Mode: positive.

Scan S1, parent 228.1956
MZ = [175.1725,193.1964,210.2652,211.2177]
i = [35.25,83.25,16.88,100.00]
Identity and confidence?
Tentative composition C13H26NO2+. A better scan would help confirm this. Much of the strong signal is not assigned to this ion. Retention time: 430 s.

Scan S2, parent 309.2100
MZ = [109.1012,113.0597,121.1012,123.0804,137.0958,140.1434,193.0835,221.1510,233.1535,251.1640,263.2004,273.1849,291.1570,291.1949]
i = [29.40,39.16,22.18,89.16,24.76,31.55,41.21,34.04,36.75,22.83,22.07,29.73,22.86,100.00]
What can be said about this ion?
By mass alone: 140.1434 C9H18N+, 121.1012 C9H13+, 109.1012 C8H13+. No confident formula. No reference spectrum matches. Retention time: 408 s.

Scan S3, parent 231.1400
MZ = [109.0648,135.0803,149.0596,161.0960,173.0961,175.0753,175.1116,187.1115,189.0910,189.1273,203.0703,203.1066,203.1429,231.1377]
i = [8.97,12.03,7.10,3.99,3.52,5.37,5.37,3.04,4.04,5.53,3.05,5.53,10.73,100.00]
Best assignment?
Ion C15H19O2+, likely [M+H]+ of C15H18O2; structure open. Confidence 0.74. Retention time: 427 s.
Peak assignments: m/z 231.1377 precursor | m/z 203.1429 C14H19O+ loss of CO | m/z 203.1066 C13H15O2+ loss of C2H4 | m/z 189.1273 C13H17O+ loss of C2H2O | m/z 189.0910 C12H13O2+ loss of C3H6 | m/z 187.1115 C13H15O+ loss of C2H4O | m/z 175.1116 C12H15O+ loss of C3H4O | m/z 175.0753 C11H11O2+ loss of C4H8 | m/z 173.0961 C12H13O+ loss of C3H6O | m/z 161.0960 C11H13O+ loss of C4H6O | m/z 149.0596 C9H9O2+ loss of C6H10 | m/z 135.0803 C9H11O+ loss of C6H8O | m/z 109.0648 C7H9O+

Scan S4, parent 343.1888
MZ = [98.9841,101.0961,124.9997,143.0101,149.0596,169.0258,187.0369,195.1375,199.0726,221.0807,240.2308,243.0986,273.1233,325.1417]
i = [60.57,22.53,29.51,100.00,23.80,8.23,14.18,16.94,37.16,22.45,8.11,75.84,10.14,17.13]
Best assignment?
Ion C14H32O7P+, likely [M+H]+ of C14H31O7P; structure open. Confidence 0.73. Retention time: 441 s.
Peak assignments: m/z 273.1233 C13H22O4P+ loss of CH10O3 | m/z 243.0986 C8H20O6P+ | m/z 199.0726 C6H16O5P+ | m/z 195.1375 C12H19O2+ | m/z 187.0369 C4H12O6P+ | m/z 169.0258 C4H10O5P+ | m/z 149.0596 C9H9O2+ | m/z 143.0101 C2H8O5P+ | m/z 124.9997 C2H6O4P+ | m/z 101.0961 C6H13O+ | m/z 98.9841 H4O4P+
Possible structures for C14H31O7P [M+H]+ (probability): bis(2-butoxyethyl) 2-hydroxyethyl phosphate, CCCCOCCOP(=O)(OCCO)OCCOCCCC: 0.06 | 1-butoxyethyl bis(1-ethoxyethyl) phosphate, CCCCOC(C)OP(=O)(OC(C)OCC)OC(C)OCC: 0.04 | not listed: 0.90

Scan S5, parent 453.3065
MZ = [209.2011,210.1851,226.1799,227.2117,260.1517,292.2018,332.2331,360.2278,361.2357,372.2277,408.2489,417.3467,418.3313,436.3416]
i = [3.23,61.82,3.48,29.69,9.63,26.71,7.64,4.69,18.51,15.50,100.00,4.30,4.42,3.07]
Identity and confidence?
Losses from the precursor: C2H7N to 408.2489. Tentative formulas, best first: C23H41N4O5+, score 0.12. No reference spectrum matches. Retention time: 391 s.

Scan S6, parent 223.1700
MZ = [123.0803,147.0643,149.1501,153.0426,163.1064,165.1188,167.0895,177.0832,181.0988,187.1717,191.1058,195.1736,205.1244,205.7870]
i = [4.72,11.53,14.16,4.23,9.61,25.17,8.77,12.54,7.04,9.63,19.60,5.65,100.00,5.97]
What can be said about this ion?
Ion formula C14H23O2+; adduct and structure open. A better scan would help confirm this. Much of the strong signal is not assigned to this ion. Retention time: 426 s.

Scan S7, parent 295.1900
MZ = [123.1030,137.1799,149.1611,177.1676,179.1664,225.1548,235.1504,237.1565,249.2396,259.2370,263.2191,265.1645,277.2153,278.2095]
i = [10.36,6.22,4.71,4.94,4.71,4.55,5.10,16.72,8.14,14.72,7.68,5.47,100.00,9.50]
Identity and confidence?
Ion formula C17H27O4+; adduct and structure open. A better scan would help confirm this. Much of the strong signal is not assigned to this ion. Retention time: 407 s.

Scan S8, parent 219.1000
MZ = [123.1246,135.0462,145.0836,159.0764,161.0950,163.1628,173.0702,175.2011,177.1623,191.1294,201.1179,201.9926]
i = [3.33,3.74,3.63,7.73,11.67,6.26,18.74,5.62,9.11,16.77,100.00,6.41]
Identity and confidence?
Ion formula C13H15O3+; adduct and structure open. A better scan would help confirm this. Much of the strong signal is not assigned to this ion. Retention time: 393 s.

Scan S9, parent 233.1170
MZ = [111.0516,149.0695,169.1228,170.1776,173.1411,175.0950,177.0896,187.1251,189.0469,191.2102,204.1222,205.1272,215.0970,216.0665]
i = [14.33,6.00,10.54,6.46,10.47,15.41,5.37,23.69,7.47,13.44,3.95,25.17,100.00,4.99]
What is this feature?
Ion formula C14H17O3+; adduct and structure open. A better scan would help confirm this. Much of the strong signal is not assigned to this ion. Retention time: 418 s.

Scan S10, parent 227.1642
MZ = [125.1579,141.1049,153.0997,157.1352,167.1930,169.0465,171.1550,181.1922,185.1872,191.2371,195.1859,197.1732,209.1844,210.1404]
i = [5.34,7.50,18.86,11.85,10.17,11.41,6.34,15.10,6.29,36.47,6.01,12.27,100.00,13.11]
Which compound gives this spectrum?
Ion formula C13H23O3+; adduct and structure open. A better scan would help confirm this. Much of the strong signal is not assigned to this ion. Retention time: 447 s.

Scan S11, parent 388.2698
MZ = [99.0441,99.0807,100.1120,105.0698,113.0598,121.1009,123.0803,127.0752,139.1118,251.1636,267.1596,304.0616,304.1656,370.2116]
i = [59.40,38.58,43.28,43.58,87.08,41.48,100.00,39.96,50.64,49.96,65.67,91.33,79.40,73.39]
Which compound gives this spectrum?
By mass alone: 139.1118 C9H15O+, 121.1009 C9H13+, 113.0598 C6H9O2+, 105.0698 C8H9+, 100.1120 C6H14N+, 99.0807 C6H11O+. No confident formula. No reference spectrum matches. Retention time: 405 s.

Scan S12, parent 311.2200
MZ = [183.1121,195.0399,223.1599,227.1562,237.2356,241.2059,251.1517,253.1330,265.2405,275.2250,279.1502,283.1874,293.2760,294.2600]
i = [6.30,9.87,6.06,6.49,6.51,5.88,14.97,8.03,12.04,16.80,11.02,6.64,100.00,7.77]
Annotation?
Tentative composition C18H31O4+. A better scan would help confirm this. Much of the strong signal is not assigned to this ion. Retention time: 447 s.

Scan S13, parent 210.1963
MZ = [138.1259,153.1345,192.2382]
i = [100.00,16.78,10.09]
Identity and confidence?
Ion formula C12H24N3+; adduct and structure open. A better scan would help confirm this. Much of the strong signal is not assigned to this ion. Retention time: 388 s.

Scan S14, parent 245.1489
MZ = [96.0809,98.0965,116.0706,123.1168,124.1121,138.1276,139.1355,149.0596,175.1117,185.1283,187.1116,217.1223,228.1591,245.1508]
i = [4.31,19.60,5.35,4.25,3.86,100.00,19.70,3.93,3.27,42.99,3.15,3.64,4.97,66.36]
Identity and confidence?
Ion C11H21N2O4+, likely [M+H]+ of C11H20N2O4; structure open. Confidence 0.81. Retention time: 425 s.
Peak assignments: m/z 245.1508 precursor | m/z 185.1283 C9H17N2O2+ loss of C2H4O2 | m/z 138.1276 C9H16N+ | m/z 123.1168 C9H15+ | m/z 116.0706 C5H10NO2+ | m/z 98.0965 C6H12N+ | m/z 96.0809 C6H10N+

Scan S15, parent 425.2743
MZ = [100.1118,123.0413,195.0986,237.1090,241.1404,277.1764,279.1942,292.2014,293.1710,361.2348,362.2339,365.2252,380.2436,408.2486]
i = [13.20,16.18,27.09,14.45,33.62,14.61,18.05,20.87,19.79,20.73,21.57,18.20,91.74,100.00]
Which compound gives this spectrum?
Losses from the precursor: NH3 to 408.2486. By mass alone: 100.1118 C6H14N+. No confident formula. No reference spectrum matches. Retention time: 395 s.

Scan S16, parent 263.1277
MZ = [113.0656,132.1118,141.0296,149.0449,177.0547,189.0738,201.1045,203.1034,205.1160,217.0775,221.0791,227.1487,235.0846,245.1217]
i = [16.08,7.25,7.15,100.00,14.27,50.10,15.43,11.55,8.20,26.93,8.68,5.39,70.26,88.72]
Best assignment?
Tentative composition C15H19O4+. Much of the strong signal is not assigned to this ion. Retention time: 423 s.

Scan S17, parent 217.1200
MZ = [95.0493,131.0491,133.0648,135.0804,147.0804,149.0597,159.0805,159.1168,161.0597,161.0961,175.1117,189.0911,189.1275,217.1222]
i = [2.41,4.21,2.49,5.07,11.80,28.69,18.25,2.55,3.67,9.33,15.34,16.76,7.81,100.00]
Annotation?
Ion C14H17O2+, likely [M+H]+ of C14H16O2; structure open. Confidence 0.75. Retention time: 399 s.
Peak assignments: m/z 217.1222 precursor | m/z 189.1275 C13H17O+ loss of CO | m/z 189.0911 C12H13O2+ loss of C2H4 | m/z 175.1117 C12H15O+ loss of C2H2O | m/z 161.0961 C11H13O+ loss of C3H4O | m/z 161.0597 C10H9O2+ loss of C4H8 | m/z 159.1168 C12H15+ loss of C2H2O2 | m/z 159.0805 C11H11O+ loss of C3H6O | m/z 149.0597 C9H9O2+ loss of C5H8 | m/z 147.0804 C10H11O+ loss of C4H6O | m/z 135.0804 C9H11O+ loss of C5H6O | m/z 133.0648 C9H9O+ loss of C5H8O | m/z 131.0491 C9H7O+ loss of C5H10O | m/z 95.0493 C6H7O+

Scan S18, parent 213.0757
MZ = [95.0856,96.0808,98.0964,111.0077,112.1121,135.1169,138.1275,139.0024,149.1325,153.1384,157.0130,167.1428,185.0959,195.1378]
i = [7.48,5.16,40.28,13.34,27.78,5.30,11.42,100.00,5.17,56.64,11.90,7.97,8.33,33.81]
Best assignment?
Tentative composition C10H13O5+. A better scan would help confirm this. Retention time: 418 s.

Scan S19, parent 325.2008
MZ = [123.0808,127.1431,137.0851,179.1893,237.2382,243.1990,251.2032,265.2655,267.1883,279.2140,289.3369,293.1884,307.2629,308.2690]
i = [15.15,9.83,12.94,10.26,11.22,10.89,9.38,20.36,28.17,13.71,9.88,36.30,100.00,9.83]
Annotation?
Ion formula C18H29O5+; adduct and structure open. A better scan would help confirm this. Much of the strong signal is not assigned to this ion. Retention time: 404 s.

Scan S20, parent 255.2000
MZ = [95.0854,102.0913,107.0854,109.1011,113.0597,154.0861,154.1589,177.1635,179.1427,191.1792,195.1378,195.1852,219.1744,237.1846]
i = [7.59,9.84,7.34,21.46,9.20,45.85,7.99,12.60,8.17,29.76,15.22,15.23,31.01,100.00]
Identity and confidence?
No confident formula. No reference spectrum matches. Retention time: 439 s.

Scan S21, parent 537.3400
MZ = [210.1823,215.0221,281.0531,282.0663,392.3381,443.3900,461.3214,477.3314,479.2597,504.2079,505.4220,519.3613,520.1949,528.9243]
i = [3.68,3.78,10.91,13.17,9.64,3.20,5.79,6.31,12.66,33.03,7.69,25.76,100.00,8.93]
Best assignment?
Likely siloxane background ion. A better scan would help confirm this. Confidence 0.93. Retention time: 403 s.

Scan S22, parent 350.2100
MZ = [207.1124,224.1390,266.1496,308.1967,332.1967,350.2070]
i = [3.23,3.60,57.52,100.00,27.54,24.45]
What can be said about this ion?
Tentative formulas, best first: C16H33NO5P+, score 0.50. The first would be C16H32NO5P as [M+H]+. Assuming C16H33NO5P+: fragment formulas: 332.1967 C16H31NO4P+, 308.1967 C14H31NO4P+. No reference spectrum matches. Retention time: 417 s.

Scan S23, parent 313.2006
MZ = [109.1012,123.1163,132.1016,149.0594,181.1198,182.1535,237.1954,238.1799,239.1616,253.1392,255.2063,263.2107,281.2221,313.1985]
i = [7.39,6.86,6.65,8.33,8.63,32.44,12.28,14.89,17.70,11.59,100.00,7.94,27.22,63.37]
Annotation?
Tentative composition C17H29O5+. A better scan would help confirm this. Retention time: 435 s.

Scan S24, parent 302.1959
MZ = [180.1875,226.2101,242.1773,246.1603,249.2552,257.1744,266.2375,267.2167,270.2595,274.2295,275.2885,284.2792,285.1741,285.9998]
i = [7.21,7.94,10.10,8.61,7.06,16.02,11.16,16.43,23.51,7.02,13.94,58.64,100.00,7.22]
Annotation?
Tentative composition C15H28NO5+. Much of the strong signal is not assigned to this ion. Retention time: 428 s.

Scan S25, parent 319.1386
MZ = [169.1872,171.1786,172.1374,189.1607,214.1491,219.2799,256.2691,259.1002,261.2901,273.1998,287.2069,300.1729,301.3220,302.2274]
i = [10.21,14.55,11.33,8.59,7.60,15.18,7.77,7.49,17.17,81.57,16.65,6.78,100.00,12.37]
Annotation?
Tentative composition C14H23O8+. A better scan would help confirm this. Retention time: 412 s.

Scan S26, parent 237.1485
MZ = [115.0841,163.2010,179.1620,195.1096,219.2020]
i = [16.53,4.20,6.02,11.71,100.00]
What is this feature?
Ion formula C14H21O3+; adduct and structure open. A better scan would help confirm this. Much of the strong signal is not assigned to this ion. Retention time: 394 s.

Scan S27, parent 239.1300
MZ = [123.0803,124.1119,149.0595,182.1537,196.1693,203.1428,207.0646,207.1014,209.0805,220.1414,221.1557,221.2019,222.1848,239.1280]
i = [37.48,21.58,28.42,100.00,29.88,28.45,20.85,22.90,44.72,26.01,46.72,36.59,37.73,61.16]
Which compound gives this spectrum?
By mass alone: 124.1119 C8H14N+. No confident formula. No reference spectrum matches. Retention time: 402 s.

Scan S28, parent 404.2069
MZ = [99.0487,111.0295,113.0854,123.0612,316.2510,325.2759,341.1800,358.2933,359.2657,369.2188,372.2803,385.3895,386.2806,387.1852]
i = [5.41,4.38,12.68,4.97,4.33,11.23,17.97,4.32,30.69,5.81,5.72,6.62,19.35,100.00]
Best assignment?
Tentative composition C22H30NO6+. A better scan would help confirm this. Retention time: 421 s.

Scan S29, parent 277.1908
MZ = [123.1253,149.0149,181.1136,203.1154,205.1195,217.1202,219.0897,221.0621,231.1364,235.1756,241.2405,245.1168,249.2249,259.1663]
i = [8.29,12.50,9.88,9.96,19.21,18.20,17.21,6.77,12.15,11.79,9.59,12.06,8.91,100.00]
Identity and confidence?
Tentative composition C16H25N2O2+. A better scan would help confirm this. Much of the strong signal is not assigned to this ion. Retention time: 397 s.

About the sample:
Sample origin: Homo sapiens
Acquired on: LTQ Orbitrap Velos
Sample: material: primary human airway epithelial cells; time: 0 h; method: lipidomics LC-MS/MS positive mode, HSS T3 column, LTQ Orbitrap Velos; treatment: icMERS-CoV infection
Project: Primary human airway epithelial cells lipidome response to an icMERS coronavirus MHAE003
